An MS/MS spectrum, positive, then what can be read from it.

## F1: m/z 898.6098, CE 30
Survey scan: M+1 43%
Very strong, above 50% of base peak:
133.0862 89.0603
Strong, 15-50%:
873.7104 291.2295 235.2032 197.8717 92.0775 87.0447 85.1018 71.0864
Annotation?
[M+NH4]+ of C45H84O16; best candidate, uncertain: CCCCCCCCCc1ccc(OCCOCCOCCOCCOCCOCCOCCOCCOCCOCCOCCOCCOCCOCCOCCO)cc1. This scan alone may not settle the call. Estimated probability 0.52. Elutes at 4.9 min.
Peak formulas, by exact mass: m/z 71.0864 C5H11+; m/z 85.1018 C6H13+; m/z 87.0447 C4H7O2+; m/z 89.0603 C4H9O2+; m/z 133.0862 C6H13O3+
Chance of each structure for C45H84O16 [M+NH4]+: CCCCCCCCCc1ccc(OCCOCCOCCOCCOCCOCCOCCOCCOCCOCCOCCOCCOCCOCCOCCO)cc1: 0.52; other: 0.48

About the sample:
Source: Homo sapiens
Mass spectrometer: Thermo Q Exactive Orbitrap
This injection: strain: mobilized peripheral blood CD34+ cells; material: cultured cells; group: mPB-CD34+; chromatography: Reversed phase; ACQUITY UPLC HSS T3 (150 x 2.1mm,1.8um)
Project: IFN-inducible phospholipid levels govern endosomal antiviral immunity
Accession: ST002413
